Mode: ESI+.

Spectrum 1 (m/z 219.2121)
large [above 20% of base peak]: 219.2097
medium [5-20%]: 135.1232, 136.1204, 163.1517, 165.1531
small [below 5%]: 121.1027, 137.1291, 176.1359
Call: Composition C16H27+; not identified further. A better scan would help confirm this. RT 7.3 min.

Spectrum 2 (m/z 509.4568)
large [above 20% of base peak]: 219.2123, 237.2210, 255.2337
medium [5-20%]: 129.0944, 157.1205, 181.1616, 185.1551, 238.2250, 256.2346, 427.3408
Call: Ion formula probably C32H61O4+. This ion alone may not settle the call. RT 7.3 min.

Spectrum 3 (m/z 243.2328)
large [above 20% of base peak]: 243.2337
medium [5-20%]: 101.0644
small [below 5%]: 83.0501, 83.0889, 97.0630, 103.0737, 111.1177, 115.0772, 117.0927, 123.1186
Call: Low-mass fragments fit 111.1177 C8H15+. No formula scored well. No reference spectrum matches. RT 7.3 min.

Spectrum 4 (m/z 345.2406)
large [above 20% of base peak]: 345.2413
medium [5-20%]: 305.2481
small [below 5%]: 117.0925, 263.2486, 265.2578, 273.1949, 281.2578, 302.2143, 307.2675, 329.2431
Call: Composition C20H34NaO3+; not identified further. This ion alone may not settle the call. RT 7.3 min.

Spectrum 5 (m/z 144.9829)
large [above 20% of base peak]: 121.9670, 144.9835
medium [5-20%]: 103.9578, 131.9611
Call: Probably not a sample metabolite as such: chromium adduct ion, CrC2H7NO3+. RT 7.3 min.

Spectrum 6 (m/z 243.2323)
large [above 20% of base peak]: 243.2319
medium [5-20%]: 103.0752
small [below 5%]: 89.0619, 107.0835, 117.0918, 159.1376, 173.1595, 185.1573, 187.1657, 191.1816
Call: C15H31O2+; most likely C15H30O2 as [M+H]+. No structure assigned. RT 7.3 min.

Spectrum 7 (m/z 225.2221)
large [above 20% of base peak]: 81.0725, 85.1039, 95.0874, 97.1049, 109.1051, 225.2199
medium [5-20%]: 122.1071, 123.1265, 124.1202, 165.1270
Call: Composition C15H29O+; not identified further. A better scan would help confirm this. Some main peaks are unassigned, so the spectrum may be mixed. RT 7.3 min.

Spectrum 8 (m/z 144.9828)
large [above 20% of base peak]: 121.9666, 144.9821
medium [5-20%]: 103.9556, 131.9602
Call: Probably not a sample metabolite as such: chromium adduct ion, CrC2H7NO3+. RT 7.3 min.

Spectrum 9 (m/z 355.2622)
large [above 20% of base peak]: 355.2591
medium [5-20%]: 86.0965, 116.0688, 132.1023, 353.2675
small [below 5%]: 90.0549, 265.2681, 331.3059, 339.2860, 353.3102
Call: Low-mass fragments fit 90.0549 C3H8NO2+, 86.0965 C5H12N+. Often a marker: 86.0965 (leucine or isoleucine immonium); isomers are possible. No formula scored well. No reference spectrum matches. RT 7.3 min.

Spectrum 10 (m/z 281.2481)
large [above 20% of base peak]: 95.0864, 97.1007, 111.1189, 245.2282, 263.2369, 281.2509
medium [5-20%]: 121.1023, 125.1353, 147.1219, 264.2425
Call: Composition C18H33O2+; not identified further. A better scan would help confirm this. RT 7.4 min.
Annotated peaks: m/z 95.0864 C7H11+ (loss of C11H22O2); m/z 97.1007 C7H13+ (loss of C11H20O2); m/z 121.1023 C9H13+ (loss of C9H20O2); m/z 263.2369 C18H31O+ (loss of H2O)

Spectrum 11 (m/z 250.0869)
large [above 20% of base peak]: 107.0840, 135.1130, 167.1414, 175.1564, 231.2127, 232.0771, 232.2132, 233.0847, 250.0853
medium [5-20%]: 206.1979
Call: Composition C16H12NO2+; not identified further. A better scan would help confirm this. RT 7.4 min.

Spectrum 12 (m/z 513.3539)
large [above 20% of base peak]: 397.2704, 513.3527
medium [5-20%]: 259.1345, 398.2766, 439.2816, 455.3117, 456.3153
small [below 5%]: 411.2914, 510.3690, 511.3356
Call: Ion formula probably C30H50NaO5+. RT 7.4 min.
Annotated peaks: m/z 259.1345 C16H19O3+; m/z 397.2704 C24H38NaO3+ (loss of C6H12O2); m/z 411.2914 C27H39O3+ (loss of C3H11NaO2); m/z 439.2816 C26H40NaO4+ (loss of C4H10O); m/z 513.3527 C30H50NaO5+ precursor

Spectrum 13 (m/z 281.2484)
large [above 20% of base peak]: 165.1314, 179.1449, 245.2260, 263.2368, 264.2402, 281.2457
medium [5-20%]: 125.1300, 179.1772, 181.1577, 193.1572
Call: A weak lead: FA 18:2, C18H32O2, [M+H]+. RT 7.4 min.
Annotated peaks: m/z 181.1577 C12H21O+ (loss of C6H12O); m/z 193.1572 C13H21O+ (loss of C5H12O); m/z 245.2260 C18H29+ (loss of 2 H2O); m/z 263.2368 C18H31O+ (loss of H2O); m/z 281.2457 C18H33O2+ precursor

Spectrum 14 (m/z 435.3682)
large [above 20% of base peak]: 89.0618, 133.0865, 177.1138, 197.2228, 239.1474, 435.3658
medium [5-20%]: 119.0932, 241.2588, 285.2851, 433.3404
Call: C24H51O6+; most likely C24H50O6 as [M+H]+. No structure assigned. RT 7.4 min.

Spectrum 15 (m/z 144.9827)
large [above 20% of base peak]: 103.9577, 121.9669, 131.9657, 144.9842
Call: Probably not a sample metabolite as such: chromium adduct ion, CrC2H7NO3+. RT 7.4 min.

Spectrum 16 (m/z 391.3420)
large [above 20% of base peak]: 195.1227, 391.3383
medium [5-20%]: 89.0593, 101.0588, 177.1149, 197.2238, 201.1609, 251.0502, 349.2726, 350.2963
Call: Ion formula probably C22H47O5+. RT 7.4 min.
Annotated peaks: m/z 101.0588 C5H9O2+; m/z 195.1227 C8H19O5+ (loss of C14H28); m/z 391.3383 C22H47O5+ precursor
Possible structures for C22H46O5 [M+H]+ (probability): 0.38 2-[2-[2-(2-tetradecoxyethoxy)ethoxy]ethoxy]ethanol, CCCCCCCCCCCCCCOCCOCCOCCOCCO; 0.04 2-[2-[2-(2-tetradecan-6-yloxyethoxy)ethoxy]ethoxy]ethanol, CCCCCCCCC(CCCCC)OCCOCCOCCOCCO; 0.58 other

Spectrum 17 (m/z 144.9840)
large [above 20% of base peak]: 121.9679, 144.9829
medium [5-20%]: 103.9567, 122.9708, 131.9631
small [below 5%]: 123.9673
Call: Ion formula probably C5H2N2NaS+. A better scan would help confirm this. Some main peaks are unassigned, so the spectrum may be mixed. RT 7.5 min.

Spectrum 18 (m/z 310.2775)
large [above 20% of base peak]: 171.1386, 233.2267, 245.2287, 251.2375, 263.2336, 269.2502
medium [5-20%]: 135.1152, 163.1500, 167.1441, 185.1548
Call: Low-mass fragments fit 167.1441 C11H19O+. No formula scored well. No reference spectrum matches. RT 7.5 min.

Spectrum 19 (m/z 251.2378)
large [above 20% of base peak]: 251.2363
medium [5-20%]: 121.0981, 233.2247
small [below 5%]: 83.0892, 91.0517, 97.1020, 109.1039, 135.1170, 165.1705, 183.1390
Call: Composition C17H31O+; not identified further. RT 7.5 min.

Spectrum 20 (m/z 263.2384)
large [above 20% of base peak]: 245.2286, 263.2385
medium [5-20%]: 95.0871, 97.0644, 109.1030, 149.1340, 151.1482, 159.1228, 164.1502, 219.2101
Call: Ion formula probably C18H31O+. A better scan would help confirm this. RT 7.5 min.

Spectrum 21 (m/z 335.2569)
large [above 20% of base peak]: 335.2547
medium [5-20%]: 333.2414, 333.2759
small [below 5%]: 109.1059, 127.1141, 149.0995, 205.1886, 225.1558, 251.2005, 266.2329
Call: Ion formula probably C21H35O3+. A better scan would help confirm this. RT 7.5 min.

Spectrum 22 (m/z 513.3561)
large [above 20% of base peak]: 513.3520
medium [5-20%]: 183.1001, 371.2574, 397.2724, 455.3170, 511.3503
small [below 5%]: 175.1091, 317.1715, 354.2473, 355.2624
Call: Ion formula probably C32H49O5+. RT 7.5 min.

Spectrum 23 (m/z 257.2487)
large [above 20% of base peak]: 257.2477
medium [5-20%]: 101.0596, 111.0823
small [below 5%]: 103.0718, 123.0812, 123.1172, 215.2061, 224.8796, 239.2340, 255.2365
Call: Composition C16H33O2+; not identified further. A better scan would help confirm this. RT 7.5 min.

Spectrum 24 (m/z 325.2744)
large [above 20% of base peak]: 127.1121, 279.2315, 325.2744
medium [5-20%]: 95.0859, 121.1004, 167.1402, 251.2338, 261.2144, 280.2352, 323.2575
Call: C20H37O3+; most likely C20H36O3 as [M+H]+. No structure assigned. RT 7.5 min.
Annotated peaks: m/z 95.0859 C7H11+; m/z 121.1004 C9H13+; m/z 127.1121 C8H15O+ (loss of C12H22O2); m/z 279.2315 C18H31O2+ (loss of C2H6O); m/z 325.2744 C20H37O3+ precursor

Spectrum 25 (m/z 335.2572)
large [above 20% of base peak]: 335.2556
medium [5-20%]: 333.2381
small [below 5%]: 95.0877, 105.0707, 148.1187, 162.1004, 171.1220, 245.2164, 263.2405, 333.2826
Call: Ion formula probably C21H35O3+. A better scan would help confirm this. RT 7.5 min.

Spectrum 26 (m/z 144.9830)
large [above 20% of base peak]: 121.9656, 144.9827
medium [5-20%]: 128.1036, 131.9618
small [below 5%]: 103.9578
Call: Probably not a sample metabolite as such: chromium adduct ion, CrC2H7NO3+. RT 7.5 min.

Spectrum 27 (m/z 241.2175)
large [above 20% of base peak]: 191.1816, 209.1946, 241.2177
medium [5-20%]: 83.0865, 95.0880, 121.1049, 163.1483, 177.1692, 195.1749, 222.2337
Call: Ion formula probably C15H29O2+. A better scan would help confirm this. Some main peaks are unassigned, so the spectrum may be mixed. RT 7.6 min.

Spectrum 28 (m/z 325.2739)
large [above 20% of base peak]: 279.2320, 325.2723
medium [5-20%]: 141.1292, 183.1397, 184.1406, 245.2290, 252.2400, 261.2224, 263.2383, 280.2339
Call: Ion formula probably C20H37O3+. RT 7.6 min.
Annotated peaks: m/z 261.2224 C18H29O+ (loss of C2H8O2); m/z 263.2383 C18H31O+ (loss of C2H6O2); m/z 279.2320 C18H31O2+ (loss of C2H6O); m/z 325.2723 C20H37O3+ precursor

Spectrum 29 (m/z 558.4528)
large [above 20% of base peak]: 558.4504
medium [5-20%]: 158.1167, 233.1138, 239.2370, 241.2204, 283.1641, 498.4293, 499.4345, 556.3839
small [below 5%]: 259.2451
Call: Losses from the precursor: C2H4O2 to 498.4293. No formula scored well. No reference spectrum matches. RT 7.6 min.

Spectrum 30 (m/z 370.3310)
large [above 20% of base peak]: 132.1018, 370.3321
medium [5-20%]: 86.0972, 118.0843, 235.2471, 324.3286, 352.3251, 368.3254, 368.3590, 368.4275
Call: Composition C22H44NO3+; not identified further. A better scan would help confirm this. RT 7.6 min.
Annotated peaks: m/z 86.0972 C5H12N+; m/z 132.1018 C6H14NO2+; m/z 370.3321 C22H44NO3+ precursor

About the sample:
Species: Homo sapiens
Mass spectrometer: maXis
Preparation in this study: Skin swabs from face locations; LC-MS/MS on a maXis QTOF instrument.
Time: day 14, 0 hours after use
Material: facial skin swab
Treatment: Colgate facial cleanser
Project: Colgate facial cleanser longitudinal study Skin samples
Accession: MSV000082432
